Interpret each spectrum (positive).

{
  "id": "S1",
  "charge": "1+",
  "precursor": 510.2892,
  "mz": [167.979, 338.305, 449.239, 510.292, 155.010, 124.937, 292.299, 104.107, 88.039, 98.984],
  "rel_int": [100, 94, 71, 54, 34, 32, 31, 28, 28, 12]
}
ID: Low-mass fragments fit 104.107 C5H14NO+, 88.039 C3H6NO2+. No confident formula. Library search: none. It comes off at 7.1 min.

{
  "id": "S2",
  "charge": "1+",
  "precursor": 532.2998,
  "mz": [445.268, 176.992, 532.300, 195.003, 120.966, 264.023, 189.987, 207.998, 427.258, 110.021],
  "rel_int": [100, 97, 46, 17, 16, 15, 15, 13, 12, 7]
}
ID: A weak lead: LPS O-18:1, C24H48NO8P, [M+Na]+. Confidence 0.62. It comes off at 6.9 min.
Annotated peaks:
- 110.021 = C3H5NNaO2+
- 176.992 = C3H7NaO5P+
- 189.987 = C3H6NNaO5P+
- 195.003 = C3H9NaO6P+
- 207.998 = C3H8NNaO6P+
- 264.023 = C6H12NNaO7P+
- 427.258 = C21H41NaO5P+
- 445.268 = C21H43NaO6P+ (C3H5NO2 lost)
- 532.300 = C24H48NNaO8P+ (precursor)

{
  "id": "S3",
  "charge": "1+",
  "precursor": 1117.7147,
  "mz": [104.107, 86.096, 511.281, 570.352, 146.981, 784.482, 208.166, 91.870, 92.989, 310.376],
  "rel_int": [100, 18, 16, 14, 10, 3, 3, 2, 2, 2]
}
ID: A weak lead: LPC 20:2, C28H54NO7P, [2M+Na]+. Another ion of the same compound would help confirm this. Confidence 0.50. It comes off at 6.7 min.
Annotated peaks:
- 86.096 = C5H12N+
- 104.107 = C5H14NO+
- 146.981 = C2H5NaO4P+

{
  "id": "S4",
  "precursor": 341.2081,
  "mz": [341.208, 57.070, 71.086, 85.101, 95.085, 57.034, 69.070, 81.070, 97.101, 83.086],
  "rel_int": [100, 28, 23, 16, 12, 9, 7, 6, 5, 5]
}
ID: Ion formula probably C20H30NaO3+. Another ion of the same compound would help confirm this. Confidence 0.86. It comes off at 6.6 min.
Annotated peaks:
- 57.034 = C3H5O+
- 57.070 = C4H9+
- 69.070 = C5H9+
- 71.086 = C5H11+
- 81.070 = C6H9+
- 83.086 = C6H11+
- 85.101 = C6H13+
- 95.085 = C7H11+
- 97.101 = C7H13+
- 341.208 = C20H30NaO3+ (precursor)

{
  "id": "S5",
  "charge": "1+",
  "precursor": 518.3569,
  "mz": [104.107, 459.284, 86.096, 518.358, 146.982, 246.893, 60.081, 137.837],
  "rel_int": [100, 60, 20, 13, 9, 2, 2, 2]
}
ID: Likely the lipid LPC O-17:0 (C25H54NO6P, [M+Na]+). Confidence 0.74. It comes off at 6.8 min.
Annotated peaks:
- 86.096 = C5H12N+
- 104.107 = C5H14NO+
- 146.982 = C2H5NaO4P+
- 459.284 = C22H45NaO6P+ (C3H9N lost)
- 518.358 = C25H54NNaO6P+ (precursor)

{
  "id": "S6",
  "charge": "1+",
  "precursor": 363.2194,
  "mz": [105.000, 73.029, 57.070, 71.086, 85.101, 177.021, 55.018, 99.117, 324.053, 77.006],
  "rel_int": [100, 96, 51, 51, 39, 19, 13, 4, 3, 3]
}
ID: Ion formula probably C18H35O5S+. Confidence 0.80. It comes off at 6.6 min.
Annotated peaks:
- 55.018 = C3H3O+
- 57.070 = C4H9+
- 71.086 = C5H11+
- 73.029 = C3H5O2+
- 85.101 = C6H13+
- 99.117 = C7H15+
- 105.000 = C3H5O2S+
- 177.021 = C6H9O4S+
Chance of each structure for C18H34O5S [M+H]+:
- CCCCCCCCCCCCOC(=O)CCS(=O)CCC(=O)O (in silico): 0.17
- something else: 0.83

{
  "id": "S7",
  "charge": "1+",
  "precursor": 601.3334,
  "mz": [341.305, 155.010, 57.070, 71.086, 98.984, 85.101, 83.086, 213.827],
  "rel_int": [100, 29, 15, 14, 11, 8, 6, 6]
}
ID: Likely the lipid LPI 18:0 (C27H53O12P, [M+H]+). Confidence 0.70. It comes off at 6.7 min.
Annotated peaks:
- 57.070 = C4H9+
- 71.086 = C5H11+
- 83.086 = C6H11+
- 85.101 = C6H13+
- 98.984 = H4O4P+
- 155.010 = C3H8O5P+
- 341.305 = C21H41O3+

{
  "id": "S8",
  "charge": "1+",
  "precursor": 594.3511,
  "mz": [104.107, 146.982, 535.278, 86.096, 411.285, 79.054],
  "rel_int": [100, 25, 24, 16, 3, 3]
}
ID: A weak lead: LPC 22:4, C30H54NO7P, [M+Na]+. Confidence 0.62. It comes off at 6.5 min.
Annotated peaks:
- 86.096 = C5H12N+
- 104.107 = C5H14NO+
- 146.982 = C2H5NaO4P+
- 535.278 = C27H45NaO7P+ (C3H9N lost)

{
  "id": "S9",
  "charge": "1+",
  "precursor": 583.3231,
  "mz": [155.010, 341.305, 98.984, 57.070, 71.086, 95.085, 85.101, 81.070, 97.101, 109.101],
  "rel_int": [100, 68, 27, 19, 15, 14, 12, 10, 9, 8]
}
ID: Likely the lipid LPI 18:0 (C27H53O12P, [M+H-H2O]+). Confidence 0.85. It comes off at 6.7 min.
Annotated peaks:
- 57.070 = C4H9+
- 71.086 = C5H11+
- 81.070 = C6H9+
- 85.101 = C6H13+
- 95.085 = C7H11+
- 97.101 = C7H13+
- 98.984 = H4O4P+
- 109.101 = C8H13+
- 155.010 = C3H8O5P+
- 341.305 = C21H41O3+

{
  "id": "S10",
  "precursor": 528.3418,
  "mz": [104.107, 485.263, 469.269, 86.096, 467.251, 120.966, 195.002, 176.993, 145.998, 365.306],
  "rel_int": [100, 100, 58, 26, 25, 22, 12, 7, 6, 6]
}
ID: Likely the lipid LPC O-18:2 (C26H52NO6P, [M+Na]+). Another ion of the same compound would help confirm this. Confidence 0.88. It comes off at 6.7 min.
Annotated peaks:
- 86.096 = C5H12N+
- 104.107 = C5H14NO+
- 145.998 = C2H6NNaO3P+
- 176.993 = C3H7NaO5P+
- 195.002 = C3H9NaO6P+
- 469.269 = C23H43NaO6P+ (C3H9N lost)

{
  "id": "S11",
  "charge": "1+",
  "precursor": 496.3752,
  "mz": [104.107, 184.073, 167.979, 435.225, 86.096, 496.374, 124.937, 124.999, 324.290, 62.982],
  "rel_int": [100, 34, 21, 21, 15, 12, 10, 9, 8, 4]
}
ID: Likely the lipid LPC O-17:0 (C25H54NO6P, [M+H]+). Confidence 0.77. It comes off at 6.7 min.
Annotated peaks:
- 86.096 = C5H12N+
- 104.107 = C5H14NO+
- 124.999 = C2H6O4P+
- 184.073 = C5H15NO4P+
- 496.374 = C25H55NO6P+ (precursor)

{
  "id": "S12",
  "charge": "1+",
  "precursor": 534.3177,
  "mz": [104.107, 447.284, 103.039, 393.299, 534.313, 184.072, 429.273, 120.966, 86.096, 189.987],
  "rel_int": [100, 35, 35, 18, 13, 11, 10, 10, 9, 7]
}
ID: Ion formula probably C24H50NNaO8P+. Another ion of the same compound would help confirm this. Confidence 0.69. It comes off at 6.9 min.
Annotated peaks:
- 86.096 = C5H12N+
- 103.039 = C4H7O3+
- 104.107 = C5H14NO+
- 189.987 = C3H6NNaO5P+
- 429.273 = C21H43NaO5P+
- 447.284 = C21H45NaO6P+ (C3H5NO2 lost)
- 534.313 = C24H50NNaO8P+ (precursor)

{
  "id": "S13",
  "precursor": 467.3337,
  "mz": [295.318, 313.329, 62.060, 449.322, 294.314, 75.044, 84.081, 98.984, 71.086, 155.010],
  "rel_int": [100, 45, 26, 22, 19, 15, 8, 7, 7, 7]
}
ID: Low-mass fragments fit 84.081 C5H10N+, 75.044 C3H7O2+, 71.086 C5H11+, 62.060 C2H8NO+. No confident formula. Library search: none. It comes off at 7.0 min.

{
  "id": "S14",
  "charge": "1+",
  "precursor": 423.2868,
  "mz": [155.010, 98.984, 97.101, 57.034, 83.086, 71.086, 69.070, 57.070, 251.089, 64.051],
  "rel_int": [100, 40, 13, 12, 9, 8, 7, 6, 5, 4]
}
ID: A weak lead: LPA O-18:1, C21H43O6P, [M+H]+. Confidence 0.58. It comes off at 7.1 min.
Annotated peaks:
- 57.034 = C3H5O+
- 57.070 = C4H9+
- 69.070 = C5H9+
- 71.086 = C5H11+
- 83.086 = C6H11+
- 97.101 = C7H13+
- 98.984 = H4O4P+
- 155.010 = C3H8O5P+

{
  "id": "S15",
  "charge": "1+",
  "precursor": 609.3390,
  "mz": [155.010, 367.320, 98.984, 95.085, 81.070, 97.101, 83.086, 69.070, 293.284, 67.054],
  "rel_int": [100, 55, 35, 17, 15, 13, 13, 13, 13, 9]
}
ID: Likely the lipid LPI 20:1 (C29H55O12P, [M+H-H2O]+). Confidence 0.70. It comes off at 6.8 min.
Annotated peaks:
- 67.054 = C5H7+
- 69.070 = C5H9+
- 81.070 = C6H9+
- 83.086 = C6H11+
- 95.085 = C7H11+
- 97.101 = C7H13+
- 98.984 = H4O4P+
- 155.010 = C3H8O5P+
- 293.284 = C20H37O+
- 367.320 = C23H43O3+

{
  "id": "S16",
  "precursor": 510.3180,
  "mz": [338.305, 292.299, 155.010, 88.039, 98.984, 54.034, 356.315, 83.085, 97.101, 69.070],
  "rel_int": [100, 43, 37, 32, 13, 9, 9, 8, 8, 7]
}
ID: [M+H]+ of C24H48NO8P; a weak lead is CCCCCCCCC=CCCCCCCCCNC(COP(=O)(O)OCC(O)CO)C(=O)O or something close to it. Confidence 0.53. It comes off at 6.9 min.
Annotated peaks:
- 54.034 = C3H4N+
- 69.070 = C5H9+
- 83.085 = C6H11+
- 88.039 = C3H6NO2+
- 97.101 = C7H13+
- 98.984 = H4O4P+
- 155.010 = C3H8O5P+
- 292.299 = C20H38N+
- 338.305 = C21H40NO2+
- 356.315 = C21H42NO3+
Chance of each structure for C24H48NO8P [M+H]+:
- CCCCCCCCC=CCCCCCCCCNC(COP(=O)(O)OCC(O)CO)C(=O)O: 0.53
- something else: 0.47

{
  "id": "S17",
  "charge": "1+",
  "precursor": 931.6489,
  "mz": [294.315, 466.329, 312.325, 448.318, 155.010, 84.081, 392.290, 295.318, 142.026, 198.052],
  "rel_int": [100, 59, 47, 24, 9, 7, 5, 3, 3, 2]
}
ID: Ion formula probably C46H97N2O12P2+. Confidence 0.55. It comes off at 7.1 min.
Annotated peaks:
- 84.081 = C5H10N+
- 155.010 = C3H8O5P+
- 294.315 = C20H40N+
- 312.325 = C20H42NO+
- 448.318 = C23H47NO5P+
- 466.329 = C23H49NO6P+

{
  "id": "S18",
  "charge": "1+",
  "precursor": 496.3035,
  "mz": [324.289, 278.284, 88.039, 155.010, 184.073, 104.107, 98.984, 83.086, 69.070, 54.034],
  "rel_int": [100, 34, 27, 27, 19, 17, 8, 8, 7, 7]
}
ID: C23H47NO8P+; most likely C23H46NO8P as [M+H]+. No structure assigned. Likely class: Glycerophospholipids. Confidence 0.89. It comes off at 6.6 min.
Annotated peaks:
- 54.034 = C3H4N+
- 69.070 = C5H9+
- 83.086 = C6H11+
- 88.039 = C3H6NO2+
- 98.984 = H4O4P+
- 104.107 = C5H14NO+
- 155.010 = C3H8O5P+
- 184.073 = C5H15NO4P+
- 278.284 = C19H36N+
- 324.289 = C20H38NO2+

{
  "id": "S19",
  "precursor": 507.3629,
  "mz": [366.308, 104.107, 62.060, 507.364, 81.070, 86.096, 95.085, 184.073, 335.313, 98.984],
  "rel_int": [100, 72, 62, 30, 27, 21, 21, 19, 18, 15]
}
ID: Low-mass fragments fit 104.107 C5H14NO+, 95.085 C7H11+, 86.096 C5H12N+, 81.070 C6H9+, 62.060 C2H8NO+. No confident formula. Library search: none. It comes off at 6.7 min.

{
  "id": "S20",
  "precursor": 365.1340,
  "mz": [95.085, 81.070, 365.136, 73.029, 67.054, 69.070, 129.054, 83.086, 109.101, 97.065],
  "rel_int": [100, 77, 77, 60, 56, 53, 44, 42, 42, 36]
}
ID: C20H22NaO5+; most likely C20H22O5 as [M+Na]+. No structure assigned. Confidence 0.74. It comes off at 6.6 min.
Annotated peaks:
- 67.054 = C5H7+
- 69.070 = C5H9+
- 73.029 = C3H5O2+
- 81.070 = C6H9+
- 83.086 = C6H11+
- 95.085 = C7H11+
- 97.065 = C6H9O+
- 109.101 = C8H13+
- 129.054 = C6H9O3+
- 365.136 = C20H22NaO5+ (precursor)

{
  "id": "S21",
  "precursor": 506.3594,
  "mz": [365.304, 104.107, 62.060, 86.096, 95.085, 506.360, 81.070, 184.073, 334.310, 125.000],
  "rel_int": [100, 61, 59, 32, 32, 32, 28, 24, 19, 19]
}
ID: Likely the lipid LPC O-18:2 (C26H52NO6P, [M+H]+). A better scan would help confirm this. Confidence 0.72. It comes off at 6.6 min.
Annotated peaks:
- 62.060 = C2H8NO+
- 81.070 = C6H9+
- 86.096 = C5H12N+
- 95.085 = C7H11+
- 104.107 = C5H14NO+
- 125.000 = C2H6O4P+
- 184.073 = C5H15NO4P+
- 334.310 = C22H40NO+
- 365.304 = C23H41O3+
- 506.360 = C26H53NO6P+ (precursor)

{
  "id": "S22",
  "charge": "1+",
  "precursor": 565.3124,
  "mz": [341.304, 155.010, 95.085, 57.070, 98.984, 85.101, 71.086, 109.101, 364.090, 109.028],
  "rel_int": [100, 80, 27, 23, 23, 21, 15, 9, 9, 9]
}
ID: Likely the lipid LPI 18:0 (C27H53O12P, [M+H-2H2O]+). Confidence 0.73. It comes off at 6.7 min.
Annotated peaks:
- 57.070 = C4H9+
- 71.086 = C5H11+
- 85.101 = C6H13+
- 95.085 = C7H11+
- 98.984 = H4O4P+
- 109.028 = C6H5O2+
- 109.101 = C8H13+
- 155.010 = C3H8O5P+
- 341.304 = C21H41O3+

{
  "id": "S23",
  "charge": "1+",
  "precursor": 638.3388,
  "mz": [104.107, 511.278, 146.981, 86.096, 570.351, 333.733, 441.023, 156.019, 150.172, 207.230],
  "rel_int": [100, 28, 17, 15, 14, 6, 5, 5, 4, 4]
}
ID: Low-mass fragments fit 104.107 C5H14NO+, 86.096 C5H12N+. No confident formula. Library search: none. It comes off at 6.7 min.

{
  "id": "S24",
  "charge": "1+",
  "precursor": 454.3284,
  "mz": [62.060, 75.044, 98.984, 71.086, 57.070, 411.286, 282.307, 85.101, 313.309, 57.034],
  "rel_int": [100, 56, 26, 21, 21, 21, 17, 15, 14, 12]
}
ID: A weak lead: LPE O-17:0, C22H48NO6P, [M+H]+. Confidence 0.60. It comes off at 6.7 min.
Annotated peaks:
- 57.034 = C3H5O+
- 57.070 = C4H9+
- 62.060 = C2H8NO+
- 71.086 = C5H11+
- 75.044 = C3H7O2+
- 85.101 = C6H13+
- 98.984 = H4O4P+
- 313.309 = C20H41O2+
- 411.286 = C20H44O6P+ (C2H5N lost)

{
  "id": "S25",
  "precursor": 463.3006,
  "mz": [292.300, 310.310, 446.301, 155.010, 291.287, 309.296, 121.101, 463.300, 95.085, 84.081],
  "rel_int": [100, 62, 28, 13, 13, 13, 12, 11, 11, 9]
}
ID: Low-mass fragments fit 121.101 C9H13+, 95.085 C7H11+, 84.081 C5H10N+. Ranked ion formulas (unconfirmed): C22H43N2O8+ (score 0.30, explains 64%). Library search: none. It comes off at 6.6 min.

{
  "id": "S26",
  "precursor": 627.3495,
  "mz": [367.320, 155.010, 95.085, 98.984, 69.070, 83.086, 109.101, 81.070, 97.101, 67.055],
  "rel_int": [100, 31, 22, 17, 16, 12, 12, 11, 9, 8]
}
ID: Likely the lipid LPI 20:1 (C29H55O12P, [M+H]+). Confidence 0.75. It comes off at 6.8 min.
Annotated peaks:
- 67.055 = C5H7+
- 69.070 = C5H9+
- 81.070 = C6H9+
- 83.086 = C6H11+
- 95.085 = C7H11+
- 97.101 = C7H13+
- 98.984 = H4O4P+
- 109.101 = C8H13+
- 155.010 = C3H8O5P+
- 367.320 = C23H43O3+

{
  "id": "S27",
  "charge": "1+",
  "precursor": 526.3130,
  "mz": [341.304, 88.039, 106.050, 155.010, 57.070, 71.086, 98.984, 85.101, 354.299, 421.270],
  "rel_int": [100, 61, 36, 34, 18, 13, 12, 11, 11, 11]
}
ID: A weak lead: LPS 18:0, C24H48NO9P, [M+H]+. Confidence 0.70. It comes off at 6.8 min.
Annotated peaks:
- 57.070 = C4H9+
- 71.086 = C5H11+
- 85.101 = C6H13+
- 88.039 = C3H6NO2+
- 98.984 = H4O4P+
- 106.050 = C3H8NO3+
- 155.010 = C3H8O5P+
- 341.304 = C21H41O3+
- 354.299 = C21H40NO3+
- 421.270 = C21H42O6P+

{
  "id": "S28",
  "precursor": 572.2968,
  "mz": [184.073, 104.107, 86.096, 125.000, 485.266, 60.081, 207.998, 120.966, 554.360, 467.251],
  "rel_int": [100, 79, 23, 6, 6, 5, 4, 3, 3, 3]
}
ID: Low-mass fragments fit 104.107 C5H14NO+, 86.096 C5H12N+, 60.081 C3H10N+. No confident formula. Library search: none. It comes off at 6.6 min.

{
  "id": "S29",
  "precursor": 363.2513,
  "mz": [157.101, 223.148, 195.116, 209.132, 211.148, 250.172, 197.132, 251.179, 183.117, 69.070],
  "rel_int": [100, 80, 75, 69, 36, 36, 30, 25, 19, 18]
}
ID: Ion formula probably C22H35O4+. A better scan would help confirm this. Confidence 0.74. It comes off at 6.9 min.
Annotated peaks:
- 69.070 = C5H9+
- 157.101 = C12H13+
- 183.117 = C14H15+
- 195.116 = C15H15+
- 197.132 = C15H17+
- 250.172 = C19H22+•
- 251.179 = C19H23+

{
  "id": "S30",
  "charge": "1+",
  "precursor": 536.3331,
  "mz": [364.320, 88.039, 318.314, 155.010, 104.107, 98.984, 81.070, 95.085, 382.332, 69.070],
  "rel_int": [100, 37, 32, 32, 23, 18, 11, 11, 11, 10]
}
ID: A weak lead: LPS O-20:2, C26H50NO8P, [M+H]+. Confidence 0.77. It comes off at 7.1 min.
Annotated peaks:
- 69.070 = C5H9+
- 81.070 = C6H9+
- 88.039 = C3H6NO2+
- 95.085 = C7H11+
- 98.984 = H4O4P+
- 104.107 = C5H14NO+
- 155.010 = C3H8O5P+
- 318.314 = C22H40N+
- 364.320 = C23H42NO2+
- 382.332 = C23H44NO3+

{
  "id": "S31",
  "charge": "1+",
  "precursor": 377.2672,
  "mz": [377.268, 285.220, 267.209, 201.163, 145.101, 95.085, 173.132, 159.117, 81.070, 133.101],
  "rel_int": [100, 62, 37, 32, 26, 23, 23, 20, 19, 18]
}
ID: Likely the lipid MG 20:5 (C23H36O4, [M+H]+). Confidence 0.79. It comes off at 7.0 min.
Annotated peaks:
- 81.070 = C6H9+
- 95.085 = C7H11+
- 133.101 = C10H13+
- 145.101 = C11H13+
- 159.117 = C12H15+
- 173.132 = C13H17+
- 201.163 = C15H21+
- 285.220 = C20H29O+ (C3H8O3 lost)
- 377.268 = C23H37O4+ (precursor)

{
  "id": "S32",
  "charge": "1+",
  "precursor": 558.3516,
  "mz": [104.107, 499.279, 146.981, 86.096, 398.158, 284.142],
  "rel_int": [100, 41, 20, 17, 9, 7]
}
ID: A weak lead: LPC 19:1, C27H54NO7P, [M+Na]+. Confidence 0.51. It comes off at 6.9 min.
Annotated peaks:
- 86.096 = C5H12N+
- 104.107 = C5H14NO+
- 146.981 = C2H5NaO4P+
- 499.279 = C24H45NaO7P+ (C3H9N lost)

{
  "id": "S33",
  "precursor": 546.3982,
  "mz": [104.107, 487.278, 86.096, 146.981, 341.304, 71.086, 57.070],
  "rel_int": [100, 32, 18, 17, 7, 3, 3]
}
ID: Ion formula probably C29H56NO8+. A better scan would help confirm this. Confidence 0.89. It comes off at 6.9 min.
Annotated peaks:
- 341.304 = C21H41O3+

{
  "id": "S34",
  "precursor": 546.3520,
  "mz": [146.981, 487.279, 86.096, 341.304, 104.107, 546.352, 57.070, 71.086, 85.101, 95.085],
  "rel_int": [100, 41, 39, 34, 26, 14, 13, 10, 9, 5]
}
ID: C26H54NNaO7P+; most likely C26H54NO7P as [M+Na]+. No structure assigned. Confidence 1.00. It comes off at 6.8 min.
Annotated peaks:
- 57.070 = C4H9+
- 71.086 = C5H11+
- 85.101 = C6H13+
- 86.096 = C5H12N+
- 95.085 = C7H11+
- 104.107 = C5H14NO+
- 146.981 = C2H5NaO4P+
- 341.304 = C21H41O3+
- 487.279 = C23H45NaO7P+ (C3H9N lost)
- 546.352 = C26H54NNaO7P+ (precursor)

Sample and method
Source given for the study: environmental samples
Acquired on: Q Exactive
Sample: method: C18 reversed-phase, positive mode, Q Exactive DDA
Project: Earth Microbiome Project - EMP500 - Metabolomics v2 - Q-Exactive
